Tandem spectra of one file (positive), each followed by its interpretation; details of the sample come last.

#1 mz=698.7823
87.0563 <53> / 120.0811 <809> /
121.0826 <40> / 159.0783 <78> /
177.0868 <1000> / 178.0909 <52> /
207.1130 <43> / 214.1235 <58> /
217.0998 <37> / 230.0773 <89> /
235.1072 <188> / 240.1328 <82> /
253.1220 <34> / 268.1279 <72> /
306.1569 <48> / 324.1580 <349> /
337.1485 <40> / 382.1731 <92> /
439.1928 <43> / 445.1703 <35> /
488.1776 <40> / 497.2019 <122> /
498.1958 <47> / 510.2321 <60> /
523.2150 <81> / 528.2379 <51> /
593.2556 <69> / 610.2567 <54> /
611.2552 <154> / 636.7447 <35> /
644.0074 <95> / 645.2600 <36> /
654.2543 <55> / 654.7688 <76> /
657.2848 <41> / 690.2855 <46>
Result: By mass alone: 120.0811 C8H10N+, 87.0563 C3H7N2O+. Often a marker: 120.0811 (phenylalanine immonium); isomers are possible. No confident formula. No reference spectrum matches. Observed at 3.7 min.

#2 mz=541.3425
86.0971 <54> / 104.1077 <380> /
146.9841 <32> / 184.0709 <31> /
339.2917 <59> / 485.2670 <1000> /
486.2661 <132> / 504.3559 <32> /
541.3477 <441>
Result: By mass alone: 104.1077 C5H14NO+, 86.0971 C5H12N+. Often a marker: 104.1077 (choline); isomers are possible. No confident formula. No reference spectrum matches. Observed at 6.6 min.

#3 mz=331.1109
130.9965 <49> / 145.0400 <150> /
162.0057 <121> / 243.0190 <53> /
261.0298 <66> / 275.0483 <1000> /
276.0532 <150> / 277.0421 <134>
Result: Likely COC(=O)c1sc(-c2ccc(OCC(C)C)c(C#N)c2)nc1C (C17H18N2O3S, [M+H]+). Class: Azoles. Observed at 7.0 min.
Annotated peaks: m/z 275.0483 C13H11N2O3S+ (*Oc1ccc(-c2nc(C)c(C(=O)OC)s2)cc1C#N); m/z 145.0400 C8H5N2O+
Structure candidates for C17H18N2O3S [M+H]+, most likely first: COC(=O)c1sc(-c2ccc(OCC(C)C)c(C#N)c2)nc1C 0.71; not listed 0.29

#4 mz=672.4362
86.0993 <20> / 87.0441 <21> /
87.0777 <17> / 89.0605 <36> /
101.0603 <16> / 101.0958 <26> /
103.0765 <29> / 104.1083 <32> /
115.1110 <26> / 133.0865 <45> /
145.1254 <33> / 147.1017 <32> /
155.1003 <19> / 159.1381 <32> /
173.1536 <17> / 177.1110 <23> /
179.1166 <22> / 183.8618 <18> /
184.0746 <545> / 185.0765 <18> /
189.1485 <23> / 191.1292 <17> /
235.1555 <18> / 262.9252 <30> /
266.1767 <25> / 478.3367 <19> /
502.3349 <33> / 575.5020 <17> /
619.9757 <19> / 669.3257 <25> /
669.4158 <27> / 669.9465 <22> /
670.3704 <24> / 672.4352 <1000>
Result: By mass alone: 104.1083 C5H14NO+, 103.0765 C5H11O2+, 89.0605 C4H9O2+. No confident formula. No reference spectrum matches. Observed at 7.2 min.

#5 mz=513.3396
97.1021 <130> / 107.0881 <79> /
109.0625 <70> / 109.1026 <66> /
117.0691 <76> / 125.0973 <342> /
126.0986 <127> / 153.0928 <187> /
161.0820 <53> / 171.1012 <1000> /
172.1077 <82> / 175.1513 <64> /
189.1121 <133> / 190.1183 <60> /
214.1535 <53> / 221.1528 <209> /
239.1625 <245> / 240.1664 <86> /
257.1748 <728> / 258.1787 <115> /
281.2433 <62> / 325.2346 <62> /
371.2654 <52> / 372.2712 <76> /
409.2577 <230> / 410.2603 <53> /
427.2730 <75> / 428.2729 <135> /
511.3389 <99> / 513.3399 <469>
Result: Best ion formula, uncertain: C28H49O8+. Observed at 8.1 min.
Annotated peaks: m/z 513.3399 C28H49O8+ precursor; m/z 427.2730 C23H39O7+ loss of C5H10O; m/z 409.2577 C23H37O6+; m/z 257.1748 C14H25O4+; m/z 189.1121 C9H17O4+; m/z 171.1012 C9H15O3+; m/z 161.0820 C7H13O4+; m/z 153.0928 C9H13O2+; m/z 125.0973 C8H13O+; m/z 109.1026 C8H13+; m/z 97.1021 C7H13+

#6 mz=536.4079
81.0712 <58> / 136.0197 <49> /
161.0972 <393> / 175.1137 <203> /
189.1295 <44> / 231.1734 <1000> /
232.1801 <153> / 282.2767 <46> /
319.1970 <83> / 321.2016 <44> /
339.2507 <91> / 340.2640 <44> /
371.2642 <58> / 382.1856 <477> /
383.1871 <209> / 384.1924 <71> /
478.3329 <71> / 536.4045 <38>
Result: Best ion formula, uncertain: C35H54NO3+. Observed at 8.2 min.

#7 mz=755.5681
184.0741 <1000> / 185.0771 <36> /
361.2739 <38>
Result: Candidate ion formulas, none certain: C42H80N2O7P+ (score 0.10, explains 93%). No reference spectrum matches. Observed at 8.2 min.

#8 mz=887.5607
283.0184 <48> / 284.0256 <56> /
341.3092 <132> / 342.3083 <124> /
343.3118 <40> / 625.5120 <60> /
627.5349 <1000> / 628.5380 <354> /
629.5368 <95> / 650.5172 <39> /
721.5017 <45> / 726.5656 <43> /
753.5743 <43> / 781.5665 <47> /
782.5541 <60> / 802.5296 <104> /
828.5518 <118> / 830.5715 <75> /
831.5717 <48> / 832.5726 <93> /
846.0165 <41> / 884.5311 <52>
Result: Likely formula C47H83O13P ([M+H]+, ion C47H84O13P+). Class: Glycerophospholipids. Observed at 8.5 min.
Annotated peaks: m/z 828.5518 C45H81O11P+•; m/z 627.5349 C41H71O4+; m/z 341.3092 C21H41O3+; m/z 283.0184 C15H8O4P+

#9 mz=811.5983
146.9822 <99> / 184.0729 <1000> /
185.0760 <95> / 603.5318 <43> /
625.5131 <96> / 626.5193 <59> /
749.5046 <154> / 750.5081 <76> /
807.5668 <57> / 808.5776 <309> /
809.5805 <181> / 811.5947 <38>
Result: Best ion formula, uncertain: C46H85NO8P+. What was isolated is the M+1 isotope of that ion. Observed at 9.5 min.

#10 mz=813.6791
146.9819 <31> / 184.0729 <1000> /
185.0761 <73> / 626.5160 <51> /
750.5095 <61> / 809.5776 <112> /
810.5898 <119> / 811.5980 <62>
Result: Composition C47H94N2O6P+; not identified further. Observed at 9.5 min.

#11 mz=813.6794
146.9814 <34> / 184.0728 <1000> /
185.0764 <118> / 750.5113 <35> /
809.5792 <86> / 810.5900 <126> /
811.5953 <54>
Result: Composition C47H94N2O6P+; not identified further. Observed at 9.9 min.

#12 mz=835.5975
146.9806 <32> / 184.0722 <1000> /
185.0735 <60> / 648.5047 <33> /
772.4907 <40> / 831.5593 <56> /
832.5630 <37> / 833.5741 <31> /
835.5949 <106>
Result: Best ion formula, uncertain: C48H85NO8P+. What was isolated is the M+1 isotope of that ion. Observed at 10.2 min.

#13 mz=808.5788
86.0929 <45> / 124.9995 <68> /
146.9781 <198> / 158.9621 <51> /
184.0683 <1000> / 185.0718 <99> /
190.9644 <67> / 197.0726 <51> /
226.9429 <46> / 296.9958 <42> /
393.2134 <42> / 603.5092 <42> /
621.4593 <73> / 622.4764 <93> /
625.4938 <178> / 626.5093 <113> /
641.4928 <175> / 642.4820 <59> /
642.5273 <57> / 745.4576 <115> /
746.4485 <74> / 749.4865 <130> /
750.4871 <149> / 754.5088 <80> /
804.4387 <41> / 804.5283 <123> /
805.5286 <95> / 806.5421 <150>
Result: Best ion formula, uncertain: C46H83NO8P+. Much of the strong signal is not assigned to this ion. Observed at 11.5 min.

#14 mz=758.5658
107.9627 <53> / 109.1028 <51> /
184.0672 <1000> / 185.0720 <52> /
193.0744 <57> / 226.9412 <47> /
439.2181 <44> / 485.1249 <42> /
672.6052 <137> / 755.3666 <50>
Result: Best ion formula, uncertain: C42H81NO8P+. Observed at 11.8 min.
Annotated peaks: m/z 109.1028 C8H13+

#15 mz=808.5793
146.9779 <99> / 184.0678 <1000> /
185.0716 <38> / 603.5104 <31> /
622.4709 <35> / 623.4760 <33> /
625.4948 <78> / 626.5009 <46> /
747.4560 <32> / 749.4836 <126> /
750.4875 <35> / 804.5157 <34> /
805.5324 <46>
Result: Best ion formula, uncertain: C46H83NO8P+. Much of the strong signal is not assigned to this ion. Observed at 12.0 min.

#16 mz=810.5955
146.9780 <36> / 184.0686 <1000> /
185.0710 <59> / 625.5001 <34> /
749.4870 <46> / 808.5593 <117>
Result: Composition C46H85NO8P+; not identified further. Much of the strong signal is not assigned to this ion. Observed at 12.1 min.

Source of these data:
Species: Homo sapiens
Mass spectrometer: maXis
This injection: clinical group: inflammatory bowel disease; material: blood serum
Title: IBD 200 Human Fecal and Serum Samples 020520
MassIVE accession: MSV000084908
